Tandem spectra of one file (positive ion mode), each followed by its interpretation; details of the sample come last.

{"spectrum": "F1", "charge": "1+", "pepmass": 385.2730, "mass_to_charge": [69.0699, 81.0698, 93.0699, 95.0855, 107.0855, 109.1011, 121.1011, 127.1116, 135.1166, 170.1175, 173.1325, 214.1072, 367.2613, 368.2586], "i": [45.1, 71.4, 46.2, 69.3, 76.3, 85.4, 52.9, 82.8, 46.9, 45.3, 51.6, 100.0, 43.0, 61.9], "ann": ["C5H9+", "C6H9+", "C7H9+", "C7H11+", "C8H11+", "C8H13+", "", "C8H15O+", "C10H15+", "", "C13H17+", "", "", ""]}
Call: The ion is C25H37O3+. Confidence 0.93. It comes off at 472 s.

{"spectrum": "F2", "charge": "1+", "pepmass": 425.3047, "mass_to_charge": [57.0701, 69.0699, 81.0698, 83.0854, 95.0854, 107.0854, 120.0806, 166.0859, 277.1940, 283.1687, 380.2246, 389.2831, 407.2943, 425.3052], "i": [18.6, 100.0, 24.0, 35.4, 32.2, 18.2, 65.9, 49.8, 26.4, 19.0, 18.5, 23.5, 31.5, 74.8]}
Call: Precursor loses H2O to 407.2943, 2 H2O to 389.2831. Fragments with one fitting formula: 120.0806 C8H10N+, 107.0854 C8H11+, 95.0854 C7H11+, 83.0854 C6H11+, 81.0698 C6H9+, 69.0699 C5H9+, 57.0701 C4H9+. Commonly read as 120.0806 (phenylalanine immonium), though other structures fit. It comes off at 459 s.

{"spectrum": "F3", "charge": "1+", "pepmass": 631.4519, "mass_to_charge": [301.2133, 317.2080, 318.2118, 319.2237, 335.2185, 336.2219, 353.2288, 613.4418, 614.4452, 631.4537], "i": [4.1, 9.7, 2.0, 10.7, 98.3, 10.5, 4.7, 20.5, 4.8, 100.0], "ann": ["C18H30NaO2+", "C18H30NaO3+", "", "C18H32NaO3+", "C18H32NaO4+", "", "C18H34NaO5+", "C36H62NaO6+ (loss of H2O)", "", "C36H64NaO7+ (precursor)"]}
Call: C36H64NaO7+; most likely C36H64O7 as [M+Na]+. No structure assigned. Confidence 0.86. It comes off at 464 s.

{"spectrum": "F4", "charge": "1+", "pepmass": 254.2475, "mass_to_charge": [57.0701, 69.0699, 71.0855, 81.0698, 83.0854, 95.0854, 97.1011, 109.1011, 121.1010, 123.1167, 135.1167, 219.2104, 237.2207, 254.2473], "i": [33.8, 36.8, 26.5, 29.3, 48.3, 29.5, 35.6, 18.9, 16.7, 16.0, 23.2, 33.1, 25.0, 100.0], "ann": ["C4H9+ (loss of C12H23NO)", "C5H9+ (loss of C11H23NO)", "C5H11+ (loss of C11H21NO)", "C6H9+ (loss of C10H23NO)", "C6H11+ (loss of C10H21NO)", "C7H11+ (loss of C9H21NO)", "C7H13+ (loss of C9H19NO)", "C8H13+ (loss of C8H19NO)", "", "C9H15+ (loss of C7H17NO)", "C10H15+ (loss of C6H17NO)", "C16H27+ (loss of H2O + NH3)", "C16H29O+ (loss of NH3)", "C16H32NO+ (precursor)"]}
Call: C16H32NO+; most likely C16H31NO as [M+H]+. No structure assigned. Confidence 0.75. It comes off at 443 s.

{"spectrum": "F5", "charge": "1+", "pepmass": 400.2480, "mass_to_charge": [81.0698, 95.0854, 105.0698, 107.0853, 119.0854, 123.0803, 145.1010, 159.1166, 178.0860, 195.0649, 196.0966, 201.1635, 382.2339, 400.2469], "i": [17.2, 16.4, 24.7, 20.9, 16.2, 67.2, 32.8, 21.1, 18.1, 86.0, 41.0, 100.0, 19.1, 31.4], "ann": ["C6H9+", "C7H11+", "C8H9+", "C8H11+", "C9H11+", "C8H11O+", "C11H13+", "C12H15+", "C10H12NO2+", "C10H11O4+", "C10H14NO3+", "C15H21+ (loss of C9H13NO4)", "", "C24H34NO4+ (precursor)"]}
Call: C24H34NO4+; most likely C24H33NO4 as [M+H]+. No structure assigned. Confidence 0.85. It comes off at 489 s.
Possible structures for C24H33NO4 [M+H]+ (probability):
- Altersetin, CC=CC=CC1C=CC2CC(C)CCC2C1(C)C(O)=C1C(=O)NC(C(C)O)C1=O: 0.30
- CC=CC=CC1C=CC2CC(C)CCC2C1(C)C(O)=C1C(=O)C(CO)N(C)C1=O: 0.19
- something else: 0.51

{"spectrum": "F6", "charge": "1+", "pepmass": 443.3142, "mass_to_charge": [62.0602, 69.0699, 81.0698, 95.0854, 102.0912, 109.1010, 123.1166, 136.0755, 165.0543, 182.0809, 284.2661, 285.2690, 341.3235, 342.3265], "i": [27.9, 19.9, 22.5, 22.4, 24.7, 23.3, 17.3, 23.4, 15.3, 27.1, 40.2, 46.5, 50.1, 100.0], "ann": ["", "C5H9+", "C6H9+", "C7H11+", "", "C8H13+", "C9H15+", "", "C9H9O3+", "", "", "", "", "C25H42+•"]}
Call: Ion formula probably C28H43O4+. This scan alone may not settle the call. Confidence 0.81. It comes off at 438 s.

{"spectrum": "F7", "charge": "1+", "pepmass": 481.2912, "mass_to_charge": [355.2235, 356.2269, 396.2498, 481.2914], "i": [33.1, 4.0, 2.4, 100.0], "ann": ["C21H32NaO3+ (loss of C7H10O2)", "", "", "C28H42NaO5+ (precursor)"]}
Call: C28H42NaO5+; most likely C28H42O5 as [M+Na]+. No structure assigned. Confidence 0.84. It comes off at 475 s.
Possible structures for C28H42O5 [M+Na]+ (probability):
- Chaxine B, CC(C)C(C)C=CC(C)C1CCC2C(=CC(=O)OC3(C)CCC(O)CC3=O)C(=O)CCC21C: 0.30
- CC(C)C(C)C=CC(C)C1CCC2C(=CC(=O)OC3CCC(C)(O)C(=O)C3)C(=O)CCC21C: 0.05
- something else: 0.65

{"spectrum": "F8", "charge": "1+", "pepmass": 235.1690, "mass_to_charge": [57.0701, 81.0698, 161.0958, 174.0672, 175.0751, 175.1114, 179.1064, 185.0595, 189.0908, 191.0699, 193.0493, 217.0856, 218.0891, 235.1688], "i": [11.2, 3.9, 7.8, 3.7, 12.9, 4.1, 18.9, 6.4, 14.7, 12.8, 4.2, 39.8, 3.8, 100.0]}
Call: C15H23O2+; most likely C15H22O2 as [M+H]+. No structure assigned. It comes off at 454 s.

{"spectrum": "F9", "charge": "1+", "pepmass": 411.3248, "mass_to_charge": [57.0701, 69.0699, 83.0854, 85.0647, 95.0854, 109.1010, 113.0595, 145.1010, 182.1174, 214.1071, 269.1896, 393.3132, 394.2721, 411.3257], "i": [18.9, 100.0, 27.7, 24.0, 13.5, 12.5, 14.5, 12.3, 26.6, 45.7, 47.9, 15.0, 12.5, 18.3], "ann": ["C4H9+", "C5H9+", "C6H11+", "C5H9O+", "C7H11+", "C8H13+", "C6H9O2+", "C11H13+", "", "", "C19H25O+ (loss of C9H18O)", "", "", "C28H43O2+ (precursor)"]}
Call: The ion is C28H43O2+. This scan alone may not settle the call. Confidence 0.97. It comes off at 479 s.

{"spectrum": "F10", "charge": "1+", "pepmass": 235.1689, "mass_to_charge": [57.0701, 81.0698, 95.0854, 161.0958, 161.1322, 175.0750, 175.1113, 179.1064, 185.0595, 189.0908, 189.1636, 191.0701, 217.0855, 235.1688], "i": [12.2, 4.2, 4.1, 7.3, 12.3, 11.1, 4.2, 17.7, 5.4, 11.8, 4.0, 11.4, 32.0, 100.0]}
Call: C15H23O2+; most likely C15H22O2 as [M+H]+. No structure assigned. It comes off at 443 s.

{"spectrum": "F11", "charge": "1+", "pepmass": 263.2369, "mass_to_charge": [67.0543, 81.0698, 95.0854, 107.0854, 109.1011, 121.1011, 123.1167, 133.1011, 135.1167, 147.1166, 149.1323, 161.1322, 245.2261, 263.2366], "i": [35.0, 57.7, 60.6, 14.4, 44.0, 18.4, 22.4, 16.0, 14.3, 16.1, 14.7, 13.8, 44.1, 100.0], "ann": ["C5H7+ (loss of C13H24O)", "C6H9+ (loss of C12H22O)", "C7H11+ (loss of C11H20O)", "C8H11+ (loss of C10H20O)", "C8H13+ (loss of C10H18O)", "", "C9H15+ (loss of C9H16O)", "C10H13+ (loss of C8H18O)", "C10H15+ (loss of C8H16O)", "C11H15+ (loss of C7H16O)", "C11H17+ (loss of C7H14O)", "C12H17+ (loss of C6H14O)", "C18H29+ (loss of H2O)", "C18H31O+ (precursor)"]}
Call: The ion is C18H31O+. Confidence 1.00. It comes off at 495 s.

{"spectrum": "F12", "charge": "1+", "pepmass": 409.3106, "mass_to_charge": [57.0701, 69.0699, 71.0491, 81.0698, 83.0854, 95.0854, 107.0855, 109.1011, 154.0497, 173.0959, 265.1588, 267.1738, 391.2999, 409.3104], "i": [7.8, 33.1, 26.8, 12.7, 13.7, 13.3, 8.1, 8.2, 9.2, 52.8, 7.8, 9.1, 8.6, 100.0], "ann": ["C4H9+", "C5H9+", "C4H7O+", "C6H9+", "C6H11+", "C7H11+", "C8H11+", "C8H13+", "", "C12H13O+", "C19H21O+ (loss of C9H20O)", "C19H23O+ (loss of C9H18O)", "C28H39O+ (loss of H2O)", "C28H41O2+ (precursor)"]}
Call: Ion formula probably C28H41O2+. Possibly formed in the source. Confidence 0.59. It comes off at 483 s.

{"spectrum": "F13", "charge": "1+", "pepmass": 526.4936, "mass_to_charge": [57.0701, 60.0445, 69.0699, 89.0596, 127.1113, 133.0859, 156.1381, 170.1537, 184.1693, 200.1646, 326.3051, 354.3350, 509.4678, 526.4935], "i": [2.8, 2.6, 3.5, 3.8, 2.3, 2.8, 54.8, 4.2, 39.8, 4.2, 2.4, 3.0, 3.1, 100.0], "ann": ["C4H9+", "C2H6NO+", "C5H9+", "", "C8H15O+", "", "C9H18NO+", "C10H20NO+", "C11H22NO+", "C11H22NO2+", "C20H40NO2+", "", "C31H61N2O3+ (loss of NH3)", "C31H64N3O3+ (precursor)"]}
Call: Ion formula probably C31H64N3O3+. This scan alone may not settle the call. Confidence 0.66. It comes off at 449 s.

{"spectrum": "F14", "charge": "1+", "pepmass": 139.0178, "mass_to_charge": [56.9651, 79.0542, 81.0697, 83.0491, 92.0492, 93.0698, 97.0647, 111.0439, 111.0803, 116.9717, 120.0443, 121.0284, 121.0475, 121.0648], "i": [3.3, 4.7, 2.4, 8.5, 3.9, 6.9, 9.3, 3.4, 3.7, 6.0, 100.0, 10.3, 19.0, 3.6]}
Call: No confident match or formula. It comes off at 442 s.

{"spectrum": "F15", "charge": "1+", "pepmass": 309.1305, "mass_to_charge": [67.0542, 69.0699, 81.0699, 83.0853, 93.0699, 95.0855, 98.0600, 99.0803, 107.0855, 109.1009, 137.0598, 193.1221, 291.1938, 309.1304], "i": [2.3, 2.8, 4.1, 2.7, 2.0, 2.8, 2.3, 1.9, 2.1, 2.0, 2.0, 3.2, 3.7, 100.0], "ann": ["C5H7+", "C5H9+", "C6H9+", "C6H11+", "C7H9+", "C7H11+", "", "C6H11O+", "C8H11+", "C8H13+", "C8H9O2+ (loss of C6H13NaO4)", "C12H17O2+ (loss of C2H5NaO4)", "", "C14H22NaO6+ (precursor)"]}
Call: C14H22NaO6+; most likely C14H22O6 as [M+Na]+. No structure assigned. Confidence 0.76. It comes off at 472 s.

{"spectrum": "F16", "charge": "1+", "pepmass": 468.4402, "mass_to_charge": [57.0701, 62.0602, 81.0698, 83.0854, 84.0807, 85.0647, 102.0912, 123.1166, 311.2938, 312.2971, 328.3203, 368.3514, 369.3547, 468.4402], "i": [3.5, 20.3, 3.6, 2.0, 3.9, 8.0, 21.0, 5.4, 49.8, 5.6, 12.1, 77.1, 10.1, 100.0], "ann": ["C4H9+", "C2H8NO+", "C6H9+", "", "C5H10N+", "C5H9O+", "C5H12NO+", "C9H15+", "C20H39O2+ (loss of C9H19NO)", "", "C20H42NO2+ (loss of C9H16O)", "C23H46NO2+ (loss of C6H12O)", "", "C29H58NO3+ (precursor)"]}
Call: Likely CCCCCCCCCCCCCCCCCC(=O)OCCN1C(C)(C)CC(O)CC1(C)C or a close isomer (C29H57NO3, [M+H]+). Confidence 0.72. It comes off at 480 s.
Possible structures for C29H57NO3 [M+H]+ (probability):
- CCCCCCCCCCCCCCCCCC(=O)OCCN1C(C)(C)CC(O)CC1(C)C: 0.72
- something else: 0.28

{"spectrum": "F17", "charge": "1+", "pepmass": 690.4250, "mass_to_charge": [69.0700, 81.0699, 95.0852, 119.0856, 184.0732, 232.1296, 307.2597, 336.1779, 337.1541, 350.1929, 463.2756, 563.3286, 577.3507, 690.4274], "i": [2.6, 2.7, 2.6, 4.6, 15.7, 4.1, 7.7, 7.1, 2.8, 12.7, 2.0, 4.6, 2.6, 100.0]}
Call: Fragments with one fitting formula: 119.0856 C9H11+, 95.0852 C7H11+, 81.0699 C6H9+, 69.0700 C5H9+. It comes off at 480 s.

{"spectrum": "F18", "charge": "1+", "pepmass": 502.3151, "mass_to_charge": [69.0699, 81.0697, 85.0647, 87.0439, 91.0541, 111.0802, 133.1011, 149.0959, 153.0908, 171.1015, 189.1119, 223.0960, 240.1226, 306.2785], "i": [6.7, 7.2, 10.6, 6.9, 8.0, 9.8, 100.0, 30.2, 9.8, 17.0, 14.8, 7.2, 8.7, 9.6], "ann": ["C5H9+", "C6H9+", "C5H9O+", "C4H7O2+", "C7H7+ benzyl/tropylium", "C7H11O+", "C10H13+", "C10H13O+", "C9H13O2+", "C9H15O3+", "C9H17O4+", "C12H15O4+", "C12H18NO4+", "C20H36NO+ (loss of C9H8O5)"]}
Call: Likely CCCc1ccc(C2OC(C(O)CO)C3OC(c4ccc(CCC)cc4)OC(CCC)C3O2)cc1 (C29H40O6, [M+NH4]+). Confidence 0.79. It comes off at 469 s.
Possible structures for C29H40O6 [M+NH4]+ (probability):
- CCCc1ccc(C2OC(C(O)CO)C3OC(c4ccc(CCC)cc4)OC(CCC)C3O2)cc1: 0.79
- something else: 0.21

{"spectrum": "F19", "charge": "1+", "pepmass": 337.2734, "mass_to_charge": [55.0545, 57.0337, 67.0543, 69.0699, 81.0698, 83.0854, 93.0698, 95.0854, 97.1011, 107.0853, 109.1010, 123.1166, 231.9545, 337.2729], "i": [16.7, 12.8, 36.6, 31.4, 50.5, 21.6, 14.8, 45.1, 14.1, 12.4, 20.3, 12.0, 14.9, 100.0], "ann": ["C4H7+", "C3H5O+", "C5H7+", "C5H9+", "C6H9+", "C6H11+", "C7H9+", "C7H11+", "C7H13+", "C8H11+", "C8H13+", "C9H15+", "", "C21H37O3+ (precursor)"]}
Call: Tentatively the lipid MG 18:2 (C21H38O4, [M+H-H2O]+). Confidence 0.69. It comes off at 470 s.

{"spectrum": "F20", "charge": "1+", "pepmass": 685.4725, "mass_to_charge": [86.0963, 100.1119, 186.1486, 196.1330, 200.1643, 210.1485, 211.1518, 214.1434, 228.1591, 282.2784, 314.1960, 328.2111, 541.3482, 668.4466], "i": [14.5, 37.8, 9.2, 38.3, 19.5, 100.0, 8.3, 23.5, 47.3, 5.2, 8.0, 12.1, 7.5, 17.8], "ann": ["C5H12N+", "C6H14N+", "C10H20NO2+", "C11H18NO2+", "C11H22NO2+", "C12H20NO2+", "", "C11H20NO3+", "C12H22NO3+", "C18H36NO+", "C16H28NO5+", "C17H30NO5+", "C28H49N2O8+ (loss of C7H16N2O)", "C35H62N3O9+ (loss of NH3)"]}
Call: C35H65N4O9+; most likely C35H61N3O9 as [M+NH4]+. No structure assigned. Confidence 1.00. It comes off at 479 s.
Possible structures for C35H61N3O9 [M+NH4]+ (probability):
- Enniatin A1, CCC(C)C1C(=O)OC(C(C)C)C(=O)N(C)C(C(C)CC)C(=O)OC(C(C)C)C(=O)N(C)C(C(C)C)C(=O)OC(C(C)C)C(=O)N1C: 0.10
- CCC(C)C1C(=O)OC(C(C)C)C(=O)N(C)C(CC(C)C)C(=O)OC(C(C)C)C(=O)N(C)C(C(C)C)C(=O)OC(C(C)C)C(=O)N1C: 0.03
- something else: 0.87

{"spectrum": "F21", "charge": "1+", "pepmass": 313.2367, "mass_to_charge": [57.0701, 62.0602, 67.0543, 69.0699, 71.0855, 81.0698, 83.0854, 91.0541, 95.0854, 99.0803, 109.1011, 141.1272, 277.2158, 295.2273], "i": [16.2, 100.0, 12.7, 16.7, 29.5, 22.6, 16.3, 19.2, 21.3, 22.4, 15.2, 23.3, 32.2, 46.9], "ann": ["C4H9+", "", "C5H7+", "C5H9+", "C5H11+", "C6H9+", "C6H11+", "C7H7+", "C7H11+", "C6H11O+", "C8H13+", "C9H17O+ (loss of C9H16O3)", "C18H29O2+ (loss of 2 H2O)", "C18H31O3+ (loss of H2O)"]}
Call: C18H33O4+; most likely C18H32O4 as [M+H]+. No structure assigned. Confidence 0.84. It comes off at 437 s.

{"spectrum": "F22", "charge": "1+", "pepmass": 463.2809, "mass_to_charge": [57.0700, 69.0700, 81.0697, 95.0853, 109.1011, 131.0465, 171.1379, 253.1945, 285.2209, 303.2296, 355.2238, 356.2265, 396.2508, 463.2810], "i": [0.7, 1.2, 0.9, 0.9, 0.9, 0.8, 1.9, 0.7, 0.8, 0.9, 27.6, 3.5, 1.2, 100.0], "ann": ["", "C5H9+", "", "", "", "", "C10H19O2+", "", "", "", "C21H32NaO3+ (loss of C7H8O)", "", "", "C28H40NaO4+ (precursor)"]}
Call: C28H40NaO4+; most likely C28H40O4 as [M+Na]+. No structure assigned. Confidence 0.73. It comes off at 492 s.
Possible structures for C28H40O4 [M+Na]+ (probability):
- Jiangxienone, CC(C)C(C)C=CC(C)C1CCC2C(=CC(=O)OC3(C)CCC=CC3=O)C(=O)CCC21C: 0.48
- something else: 0.52

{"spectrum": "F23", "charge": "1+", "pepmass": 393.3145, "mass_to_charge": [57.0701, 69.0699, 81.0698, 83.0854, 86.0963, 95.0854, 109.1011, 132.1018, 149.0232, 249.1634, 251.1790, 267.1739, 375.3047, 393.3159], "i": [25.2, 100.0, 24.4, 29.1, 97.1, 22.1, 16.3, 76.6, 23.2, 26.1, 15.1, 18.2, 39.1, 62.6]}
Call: Precursor loses H2O to 375.3047. Fragments with one fitting formula: 132.1018 C6H14NO2+, 109.1011 C8H13+, 95.0854 C7H11+, 86.0963 C5H12N+, 83.0854 C6H11+, 81.0698 C6H9+, 69.0699 C5H9+, 57.0701 C4H9+. Commonly read as 86.0963 (leucine or isoleucine immonium), though other structures fit. It comes off at 487 s.

{"spectrum": "F24", "charge": "1+", "pepmass": 309.1305, "mass_to_charge": [55.0545, 67.0542, 69.0699, 71.0855, 81.0698, 83.0854, 93.0698, 95.0854, 97.1010, 107.0855, 109.1010, 121.1009, 291.1951, 309.1302], "i": [5.0, 4.8, 10.3, 4.1, 7.2, 6.9, 4.3, 7.9, 4.6, 3.4, 4.2, 3.3, 3.9, 100.0], "ann": ["C4H7+", "C5H7+", "C5H9+", "C5H11+", "C6H9+", "C6H11+", "C7H9+", "C7H11+", "C7H13+", "C8H11+", "C8H13+", "", "", "C14H22NaO6+ (precursor)"]}
Call: C14H22NaO6+; most likely C14H22O6 as [M+Na]+. No structure assigned. Confidence 0.73. It comes off at 461 s.

{"spectrum": "F25", "charge": "1+", "pepmass": 295.2263, "mass_to_charge": [67.0543, 69.0699, 71.0855, 81.0698, 93.0698, 95.0855, 99.0803, 107.0854, 109.1011, 121.1011, 133.1011, 147.1167, 151.1116, 277.2158], "i": [39.1, 25.6, 26.4, 44.2, 42.4, 32.6, 25.0, 36.3, 26.4, 24.1, 21.9, 21.8, 45.5, 100.0], "ann": ["C5H7+", "C5H9+", "C5H11+", "C6H9+", "C7H9+", "C7H11+", "C6H11O+ (loss of C12H20O2)", "C8H11+ (loss of C10H20O3)", "C8H13+ (loss of C10H18O3)", "", "C10H13+ (loss of C8H18O3)", "C11H15+ (loss of C7H16O3)", "C10H15O+ (loss of C8H16O2)", "C18H29O2+ (loss of H2O)"]}
Call: Tentatively the lipid FA 18:3;O (C18H30O3, [M+H]+). Confidence 0.56. It comes off at 494 s.

{"spectrum": "F26", "charge": "1+", "pepmass": 642.4921, "mass_to_charge": [67.0542, 81.0698, 93.0698, 95.0854, 97.1011, 99.0803, 107.0853, 109.1010, 125.0959, 151.1116, 173.1172, 189.1119, 277.2158, 295.2262], "i": [36.6, 39.3, 25.6, 28.9, 27.8, 20.9, 21.4, 32.8, 34.5, 21.4, 53.5, 47.9, 100.0, 34.7], "ann": ["C5H7+", "C6H9+", "C7H9+", "C7H11+", "C7H13+", "C6H11O+", "C8H11+", "C8H13+", "C8H13O+", "C10H15O+", "C9H17O3+", "C9H17O4+", "C18H29O2+", "C18H31O3+"]}
Call: Ion formula probably C36H68NO8+. Another ion of the same compound would help confirm this. Confidence 0.82. It comes off at 440 s.

{"spectrum": "F27", "charge": "1+", "pepmass": 780.5499, "mass_to_charge": [57.0701, 67.0543, 71.0855, 81.0698, 86.0963, 95.0854, 109.1011, 146.9815, 184.0731, 575.5020, 597.4843, 598.4872, 721.4756, 780.5490], "i": [5.7, 6.1, 5.1, 9.5, 43.3, 9.4, 5.0, 100.0, 6.5, 9.5, 28.0, 7.0, 17.5, 18.5], "ann": ["C4H9+", "C5H7+", "C5H11+", "C6H9+", "C5H12N+", "C7H11+", "C8H13+", "C2H5NaO4P+", "", "", "", "", "C39H71NaO8P+ (loss of C3H9N)", "C42H80NNaO8P+ (precursor)"]}
Call: C42H80NNaO8P+; most likely C42H80NO8P as [M+Na]+. No structure assigned. Confidence 0.89. It comes off at 483 s.

{"spectrum": "F28", "charge": "1+", "pepmass": 742.5368, "mass_to_charge": [67.0542, 69.0699, 81.0698, 83.0854, 95.0854, 109.1010, 184.0730, 306.2785, 307.2818, 308.2939, 337.2729, 339.2884, 601.5176, 602.5208], "i": [14.4, 12.7, 21.1, 10.4, 19.3, 9.8, 13.2, 100.0, 27.2, 50.1, 17.4, 28.8, 39.3, 9.0], "ann": ["C5H7+", "C5H9+", "C6H9+", "C6H11+", "C7H11+", "C8H13+", "C5H15NO4P+", "C20H36NO+", "", "C20H38NO+", "C21H37O3+", "C21H39O3+", "C39H69O4+ (loss of C2H8NO4P)", ""]}
Call: Ion formula probably C41H77NO8P+. Confidence 0.81. It comes off at 484 s.

{"spectrum": "F29", "charge": "1+", "pepmass": 629.4371, "mass_to_charge": [317.2082, 318.2115, 335.2187, 336.2222, 629.4370], "i": [97.9, 10.0, 41.2, 4.0, 100.0], "ann": ["C18H30NaO3+", "", "C18H32NaO4+", "", "C36H62NaO7+ (precursor)"]}
Call: C36H62NaO7+; most likely C36H62O7 as [M+Na]+. No structure assigned. Confidence 0.88. It comes off at 474 s.

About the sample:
Organism or sample type: Alternaria
Instrument: Q Exactive
Study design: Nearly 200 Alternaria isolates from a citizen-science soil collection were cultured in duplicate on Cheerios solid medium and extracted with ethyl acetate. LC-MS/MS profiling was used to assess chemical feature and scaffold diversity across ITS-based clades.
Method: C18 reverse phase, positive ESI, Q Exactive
Time: 3 weeks
Material: fungal culture extract
Extract: ethyl acetate
Dataset: Chemical and Genetic Fungal Diversity
MassIVE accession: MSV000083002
